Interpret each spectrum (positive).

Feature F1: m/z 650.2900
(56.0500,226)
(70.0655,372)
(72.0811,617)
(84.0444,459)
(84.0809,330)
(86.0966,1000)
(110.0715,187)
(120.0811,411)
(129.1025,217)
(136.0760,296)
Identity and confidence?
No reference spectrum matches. Tentative formulas, best first: C35H44N3O7S+, score 0.09. Small ions: 136.0760 C8H10NO+, 129.1025 C6H13N2O+, 120.0811 C8H10N+, 110.0715 C5H8N3+, 86.0966 C5H12N+, 84.0809 C5H10N+, 84.0444 C4H6NO+, 72.0811 C4H10N+, 70.0655 C4H8N+, 56.0500 C3H6N+. Commonly read as 136.0760 (tyrosine immonium), 120.0811 (phenylalanine immonium), 110.0715 (histidine immonium), though other structures fit. Elutes at 311 s.

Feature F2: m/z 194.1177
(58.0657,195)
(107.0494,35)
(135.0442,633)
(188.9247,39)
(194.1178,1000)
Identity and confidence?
[M]+ of C11H16NO2; best candidate, uncertain: (4-carboxyphenyl)methyl-trimethylazanium, C[N+](C)(C)Cc1ccc(C(=O)O)cc1. Elutes at 213 s.
Fragment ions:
58.0657 C3H8N+
107.0494 C7H7O+
135.0442 C8H7O2+
194.1178 precursor
Chance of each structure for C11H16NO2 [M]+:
(4-carboxyphenyl)methyl-trimethylazanium, C[N+](C)(C)Cc1ccc(C(=O)O)cc1: 58%
(3-carboxyphenyl)methyl-trimethylazanium, C[N+](C)(C)Cc1cccc(C(=O)O)c1: 6%
other: 36%

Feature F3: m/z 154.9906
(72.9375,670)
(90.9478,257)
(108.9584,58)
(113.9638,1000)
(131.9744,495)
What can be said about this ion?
Likely inorganic or metal-containing ion. Elutes at 191 s.

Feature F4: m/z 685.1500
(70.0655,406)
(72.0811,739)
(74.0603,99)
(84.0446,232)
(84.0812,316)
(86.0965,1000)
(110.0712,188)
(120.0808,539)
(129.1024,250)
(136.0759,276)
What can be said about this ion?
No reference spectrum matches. No confident formula. Small ions: 136.0759 C8H10NO+, 129.1024 C6H13N2O+, 120.0808 C8H10N+, 110.0712 C5H8N3+, 86.0965 C5H12N+, 84.0812 C5H10N+, 84.0446 C4H6NO+, 74.0603 C3H8NO+, 72.0811 C4H10N+, 70.0655 C4H8N+. Commonly read as 136.0759 (tyrosine immonium), 120.0808 (phenylalanine immonium), 110.0712 (histidine immonium), though other structures fit. Elutes at 323 s.

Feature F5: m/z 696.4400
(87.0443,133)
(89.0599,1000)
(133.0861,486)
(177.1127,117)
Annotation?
[M+NH4]+ of C30H62O16, probably HO-PEG15-OH, OCCOCCOCCOCCOCCOCCOCCOCCOCCOCCOCCOCCOCCOCCOCCO. Class: Organooxygen compounds. Elutes at 188 s.
Fragment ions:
87.0443 C4H7O2+
89.0599 C4H9O2+ from *CCOCCO
133.0861 C6H13O3+ from *CCOCCOCCO
177.1127 C8H17O4+ from *CCOCCOCCOCCO
Chance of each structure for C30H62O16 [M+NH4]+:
HO-PEG15-OH, OCCOCCOCCOCCOCCOCCOCCOCCOCCOCCOCCOCCOCCOCCOCCO: 89%
other: 11%

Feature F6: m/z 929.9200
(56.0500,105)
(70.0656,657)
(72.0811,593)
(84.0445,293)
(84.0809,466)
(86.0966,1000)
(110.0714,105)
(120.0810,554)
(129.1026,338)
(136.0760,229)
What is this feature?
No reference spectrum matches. No confident formula. Small ions: 136.0760 C8H10NO+, 129.1026 C6H13N2O+, 120.0810 C8H10N+, 110.0714 C5H8N3+, 86.0966 C5H12N+, 84.0809 C5H10N+, 84.0445 C4H6NO+, 72.0811 C4H10N+, 70.0656 C4H8N+, 56.0500 C3H6N+. Commonly read as 136.0760 (tyrosine immonium), 120.0810 (phenylalanine immonium), 86.0966 (leucine or isoleucine immonium), though other structures fit. Elutes at 325 s.

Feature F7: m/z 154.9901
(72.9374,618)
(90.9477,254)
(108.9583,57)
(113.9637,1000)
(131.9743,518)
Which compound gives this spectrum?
Likely inorganic or metal-containing ion. Elutes at 296 s.

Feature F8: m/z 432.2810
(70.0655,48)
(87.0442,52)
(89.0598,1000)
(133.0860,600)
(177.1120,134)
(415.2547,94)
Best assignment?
[M+NH4]+ of C18H38O10, probably Nonaethylene glycol, OCCOCCOCCOCCOCCOCCOCCOCCOCCO. Elutes at 156 s.
Fragment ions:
87.0442 C4H7O2+
89.0598 C4H9O2+ from *CCOCCO
133.0860 C6H13O3+ from *CCOCCOCCO
177.1120 C8H17O4+ from *CCOCCOCCOCCO
415.2547 C18H39O10+
Chance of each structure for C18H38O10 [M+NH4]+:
Nonaethylene glycol, OCCOCCOCCOCCOCCOCCOCCOCCOCCO: 88%
other: 12%

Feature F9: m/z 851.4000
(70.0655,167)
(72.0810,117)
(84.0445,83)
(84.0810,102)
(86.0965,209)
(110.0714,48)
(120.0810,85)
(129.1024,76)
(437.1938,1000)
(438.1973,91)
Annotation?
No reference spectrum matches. No confident formula. Small ions: 129.1024 C6H13N2O+, 120.0810 C8H10N+, 86.0965 C5H12N+, 84.0810 C5H10N+, 84.0445 C4H6NO+, 72.0810 C4H10N+, 70.0655 C4H8N+. Commonly read as 86.0965 (leucine or isoleucine immonium), 70.0655 (proline immonium), though other structures fit. Elutes at 330 s.

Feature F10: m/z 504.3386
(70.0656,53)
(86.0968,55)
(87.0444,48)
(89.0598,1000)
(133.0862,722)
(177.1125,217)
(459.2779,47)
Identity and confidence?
[M+NH4]+ of C22H46O11; best candidate, uncertain: CCOCCOCCOCCOCCOCCOCCOCCOCCOCCOCCO. Class: Organooxygen compounds. Elutes at 164 s.
Fragment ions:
87.0444 C4H7O2+
89.0598 C4H9O2+
133.0862 C6H13O3+
177.1125 C8H17O4+
Chance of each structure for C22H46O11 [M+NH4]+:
CCOCCOCCOCCOCCOCCOCCOCCOCCOCCOCCO: 63%
OCCOCCOCCOCCOCCCCOCCOCCOCCOCCOCCO: 3%
other: 34%

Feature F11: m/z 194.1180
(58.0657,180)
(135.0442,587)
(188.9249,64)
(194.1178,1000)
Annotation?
[M]+ of C11H16NO2; best candidate, uncertain: (4-carboxyphenyl)methyl-trimethylazanium, C[N+](C)(C)Cc1ccc(C(=O)O)cc1. Elutes at 183 s.
Fragment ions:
58.0657 C3H8N+
135.0442 C8H7O2+
194.1178 precursor
Chance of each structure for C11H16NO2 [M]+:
(4-carboxyphenyl)methyl-trimethylazanium, C[N+](C)(C)Cc1ccc(C(=O)O)cc1: 57%
(3-carboxyphenyl)methyl-trimethylazanium, C[N+](C)(C)Cc1cccc(C(=O)O)c1: 6%
other: 37%

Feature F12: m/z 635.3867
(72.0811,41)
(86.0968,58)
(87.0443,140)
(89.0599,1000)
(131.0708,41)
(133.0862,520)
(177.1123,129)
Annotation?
[M+H]+ of C28H58O15, probably HO-PEG14-OH, OCCOCCOCCOCCOCCOCCOCCOCCOCCOCCOCCOCCOCCOCCO. Class: Organooxygen compounds. Elutes at 185 s.
Fragment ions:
87.0443 C4H7O2+
89.0599 C4H9O2+ from *CCOCCO
131.0708 C6H11O3+
133.0862 C6H13O3+ from *CCOCCOCCO
177.1123 C8H17O4+ from *CCOCCOCCOCCO
Chance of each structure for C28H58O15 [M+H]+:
HO-PEG14-OH, OCCOCCOCCOCCOCCOCCOCCOCCOCCOCCOCCOCCOCCOCCO: 82%
other: 18%

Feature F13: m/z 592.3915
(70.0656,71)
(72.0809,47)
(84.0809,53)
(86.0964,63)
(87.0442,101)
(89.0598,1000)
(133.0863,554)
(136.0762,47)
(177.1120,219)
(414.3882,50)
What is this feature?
Likely formula C26H54O13 ([M+NH4]+, ion C26H58NO13+). Class: Organooxygen compounds. Elutes at 176 s.
Fragment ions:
87.0442 C4H7O2+
89.0598 C4H9O2+
133.0863 C6H13O3+
177.1120 C8H17O4+
Chance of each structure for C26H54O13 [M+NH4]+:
CCOCCOCCOCCOCCOCCOCCOCCOCCOCCOCCOCCOCCO: 16%
OCCOCCOCCOCCOCCOCCCCOCCOCCOCCOCCOCCOCCO: 9%
other: 75%

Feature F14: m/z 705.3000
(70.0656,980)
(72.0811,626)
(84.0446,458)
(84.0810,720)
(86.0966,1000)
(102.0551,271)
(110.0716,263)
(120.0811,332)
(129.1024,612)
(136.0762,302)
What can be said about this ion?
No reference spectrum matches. No confident formula. Small ions: 136.0762 C8H10NO+, 129.1024 C6H13N2O+, 120.0811 C8H10N+, 110.0716 C5H8N3+, 102.0551 C4H8NO2+, 86.0966 C5H12N+, 84.0810 C5H10N+, 84.0446 C4H6NO+, 72.0811 C4H10N+, 70.0656 C4H8N+. Commonly read as 136.0762 (tyrosine immonium), 120.0811 (phenylalanine immonium), 110.0716 (histidine immonium), though other structures fit. Elutes at 259 s.

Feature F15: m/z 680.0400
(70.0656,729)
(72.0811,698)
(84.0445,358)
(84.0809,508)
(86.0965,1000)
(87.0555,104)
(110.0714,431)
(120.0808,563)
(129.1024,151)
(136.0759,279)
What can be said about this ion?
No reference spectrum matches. No confident formula. Small ions: 136.0759 C8H10NO+, 129.1024 C6H13N2O+, 120.0808 C8H10N+, 110.0714 C5H8N3+, 87.0555 C3H7N2O+, 86.0965 C5H12N+, 84.0809 C5H10N+, 84.0445 C4H6NO+, 72.0811 C4H10N+, 70.0656 C4H8N+. Commonly read as 136.0759 (tyrosine immonium), 120.0808 (phenylalanine immonium), 110.0714 (histidine immonium), though other structures fit. Elutes at 311 s.

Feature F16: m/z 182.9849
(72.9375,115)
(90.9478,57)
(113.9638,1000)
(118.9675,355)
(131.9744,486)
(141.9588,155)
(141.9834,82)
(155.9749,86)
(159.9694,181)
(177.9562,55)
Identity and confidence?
Likely inorganic or metal-containing ion. Elutes at 303 s.

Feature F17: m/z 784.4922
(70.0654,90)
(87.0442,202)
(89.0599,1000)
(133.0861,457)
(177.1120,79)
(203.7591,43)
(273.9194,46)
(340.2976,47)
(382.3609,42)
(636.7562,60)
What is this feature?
[M+NH4]+ of C34H70O18, probably HO-PEG17-OH, OCCOCCOCCOCCOCCOCCOCCOCCOCCOCCOCCOCCOCCOCCOCCOCCOCCO. Elutes at 195 s.
Fragment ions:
87.0442 C4H7O2+
89.0599 C4H9O2+ from *CCOCCO
133.0861 C6H13O3+ from *CCOCCOCCO
177.1120 C8H17O4+ from *CCOCCOCCOCCO
Chance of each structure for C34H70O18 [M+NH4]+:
HO-PEG17-OH, OCCOCCOCCOCCOCCOCCOCCOCCOCCOCCOCCOCCOCCOCCOCCOCCOCCO: 85%
other: 15%

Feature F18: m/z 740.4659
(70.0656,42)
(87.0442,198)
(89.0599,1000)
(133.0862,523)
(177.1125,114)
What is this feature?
[M+NH4]+ of C32H66O17, probably HO-PEG16-OH, OCCOCCOCCOCCOCCOCCOCCOCCOCCOCCOCCOCCOCCOCCOCCOCCO. Class: Organooxygen compounds. Elutes at 192 s.
Fragment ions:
87.0442 C4H7O2+
89.0599 C4H9O2+ from *CCOCCO
133.0862 C6H13O3+ from *CCOCCOCCO
177.1125 C8H17O4+ from *CCOCCOCCOCCO
Chance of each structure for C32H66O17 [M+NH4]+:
HO-PEG16-OH, OCCOCCOCCOCCOCCOCCOCCOCCOCCOCCOCCOCCOCCOCCOCCOCCO: 83%
other: 17%

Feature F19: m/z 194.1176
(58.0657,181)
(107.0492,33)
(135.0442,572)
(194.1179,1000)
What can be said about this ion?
[M]+ of C11H16NO2; best candidate, uncertain: (4-carboxyphenyl)methyl-trimethylazanium, C[N+](C)(C)Cc1ccc(C(=O)O)cc1. Elutes at 245 s.
Fragment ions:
58.0657 C3H8N+
107.0492 C7H7O+
135.0442 C8H7O2+
194.1179 precursor
Chance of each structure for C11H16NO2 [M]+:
(4-carboxyphenyl)methyl-trimethylazanium, C[N+](C)(C)Cc1ccc(C(=O)O)cc1: 58%
(3-carboxyphenyl)methyl-trimethylazanium, C[N+](C)(C)Cc1cccc(C(=O)O)c1: 6%
other: 36%

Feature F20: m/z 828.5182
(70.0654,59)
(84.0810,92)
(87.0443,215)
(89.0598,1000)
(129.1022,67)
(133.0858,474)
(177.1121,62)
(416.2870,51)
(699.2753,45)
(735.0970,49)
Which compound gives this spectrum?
[M+NH4]+ of C36H74O19; best candidate, uncertain: OCCOCCOCCOCCOCCOCCOCCOCCOCCOCCOCCOCCOCCOCCOCCOCCOCCOCCO. Class: Organooxygen compounds. Elutes at 199 s.
Fragment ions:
87.0443 C4H7O2+
89.0598 C4H9O2+
133.0858 C6H13O3+
177.1121 C8H17O4+
Chance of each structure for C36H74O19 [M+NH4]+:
OCCOCCOCCOCCOCCOCCOCCOCCOCCOCCOCCOCCOCCOCCOCCOCCOCCOCCO: 68%
other: 32%

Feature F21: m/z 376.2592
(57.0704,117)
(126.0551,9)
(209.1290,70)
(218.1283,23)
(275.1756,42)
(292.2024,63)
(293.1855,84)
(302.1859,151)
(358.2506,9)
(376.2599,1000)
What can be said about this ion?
[M+H]+ of C21H33N3O3, probably CC(C)(C)C(=O)Nc1cc(NC(=O)C(C)(C)C)cc(NC(=O)C(C)(C)C)c1. Class: Benzene and substituted derivatives. Elutes at 316 s.
Fragment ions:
57.0704 C4H9+ from *C(C)(C)C
126.0551 C6H8NO2+
209.1290 C11H17N2O2+
218.1283 C12H16N3O+
275.1756 C16H23N2O2+ from *c1cc(NC(=O)C(C)(C)C)cc(NC(=O)C(C)(C)C)c1
292.2024 C16H26N3O2+ from *Nc1cc(NC(=O)C(C)(C)C)cc(NC(=O)C(C)(C)C)c1
293.1855 C16H25N2O3+
302.1859 C17H24N3O2+
358.2506 C21H32N3O2+
376.2599 precursor
Chance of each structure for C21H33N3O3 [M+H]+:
CC(C)(C)C(=O)Nc1cc(NC(=O)C(C)(C)C)cc(NC(=O)C(C)(C)C)c1: 76%
other: 24%

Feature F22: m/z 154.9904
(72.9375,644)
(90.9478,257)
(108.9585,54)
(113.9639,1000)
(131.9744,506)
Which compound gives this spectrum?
Likely inorganic or metal-containing ion. Elutes at 223 s.

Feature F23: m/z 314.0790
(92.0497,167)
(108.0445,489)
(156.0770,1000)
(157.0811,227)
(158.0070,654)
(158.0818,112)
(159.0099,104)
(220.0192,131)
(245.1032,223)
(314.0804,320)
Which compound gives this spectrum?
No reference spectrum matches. No confident formula. Small ions: 156.0770 C6H10N3O2+, 108.0445 C6H6NO+, 92.0497 C6H6N+. Elutes at 215 s.

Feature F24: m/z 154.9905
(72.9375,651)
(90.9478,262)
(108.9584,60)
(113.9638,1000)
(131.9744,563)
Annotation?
Likely inorganic or metal-containing ion. Elutes at 158 s.

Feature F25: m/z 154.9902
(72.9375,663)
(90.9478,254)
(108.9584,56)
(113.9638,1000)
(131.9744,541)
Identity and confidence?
Likely inorganic or metal-containing ion. Elutes at 262 s.

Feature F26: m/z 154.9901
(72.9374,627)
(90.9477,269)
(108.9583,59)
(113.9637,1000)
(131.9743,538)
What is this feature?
Likely inorganic or metal-containing ion. Elutes at 328 s.

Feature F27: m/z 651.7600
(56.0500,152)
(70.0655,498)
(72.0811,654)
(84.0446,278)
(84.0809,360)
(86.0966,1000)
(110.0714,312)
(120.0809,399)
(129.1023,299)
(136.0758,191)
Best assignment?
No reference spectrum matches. No confident formula. Small ions: 136.0758 C8H10NO+, 129.1023 C6H13N2O+, 120.0809 C8H10N+, 110.0714 C5H8N3+, 86.0966 C5H12N+, 84.0809 C5H10N+, 84.0446 C4H6NO+, 72.0811 C4H10N+, 70.0655 C4H8N+, 56.0500 C3H6N+. Commonly read as 136.0758 (tyrosine immonium), 120.0809 (phenylalanine immonium), 110.0714 (histidine immonium), though other structures fit. Elutes at 286 s.

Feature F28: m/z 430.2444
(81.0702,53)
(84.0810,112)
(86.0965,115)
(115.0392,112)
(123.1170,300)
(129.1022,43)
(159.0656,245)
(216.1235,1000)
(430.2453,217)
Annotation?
[M+H]+ of C21H35NO8, probably COC(=O)CCC(=O)OCCN1C(C)(C)CC(OC(=O)CCC(=O)OC)CC1(C)C. Class: Carboxylic acids and derivatives. Elutes at 182 s.
Fragment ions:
81.0702 C6H9+
84.0810 C5H10N+ tetrahydropyridinium (piperidine type)
86.0965 C5H12N+
115.0392 C5H7O3+ from *C(=O)CCC(=O)OC
123.1170 C9H15+
159.0656 C7H11O4+ from *CCOC(=O)CCC(=O)OC
216.1235 C10H18NO4+
430.2453 precursor
Chance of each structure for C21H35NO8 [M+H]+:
COC(=O)CCC(=O)OCCN1C(C)(C)CC(OC(=O)CCC(=O)OC)CC1(C)C: 77%
other: 23%

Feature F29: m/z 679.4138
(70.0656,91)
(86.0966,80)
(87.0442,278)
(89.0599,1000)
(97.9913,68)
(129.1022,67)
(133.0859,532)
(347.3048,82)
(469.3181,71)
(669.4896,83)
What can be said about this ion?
[M+H]+ of C30H62O16; best candidate, uncertain: HO-PEG15-OH, OCCOCCOCCOCCOCCOCCOCCOCCOCCOCCOCCOCCOCCOCCOCCO. Class: Organooxygen compounds. A better scan would help confirm this. Elutes at 190 s.
Fragment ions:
87.0442 C4H7O2+
89.0599 C4H9O2+
133.0859 C6H13O3+
Chance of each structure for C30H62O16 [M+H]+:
HO-PEG15-OH, OCCOCCOCCOCCOCCOCCOCCOCCOCCOCCOCCOCCOCCOCCOCCO: 57%
other: 43%

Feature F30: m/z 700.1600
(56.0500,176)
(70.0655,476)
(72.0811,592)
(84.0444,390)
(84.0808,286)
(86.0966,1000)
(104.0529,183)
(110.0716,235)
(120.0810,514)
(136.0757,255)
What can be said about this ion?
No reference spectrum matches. No confident formula. Small ions: 136.0757 C8H10NO+, 120.0810 C8H10N+, 110.0716 C5H8N3+, 86.0966 C5H12N+, 84.0808 C5H10N+, 84.0444 C4H6NO+, 72.0811 C4H10N+, 70.0655 C4H8N+, 56.0500 C3H6N+. Commonly read as 136.0757 (tyrosine immonium), 120.0810 (phenylalanine immonium), 110.0716 (histidine immonium), though other structures fit. Elutes at 325 s.

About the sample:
Species: Mus musculus
MS platform: Q Exactive
Study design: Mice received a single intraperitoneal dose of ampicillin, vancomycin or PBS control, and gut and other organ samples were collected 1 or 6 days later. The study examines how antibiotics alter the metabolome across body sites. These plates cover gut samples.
Sample: method: reverse phase C18, positive ESI, Q Exactive; material: esophagus; extract: methanol-water (1:1)
Title: ABX 3D Mouse Plates 1-16
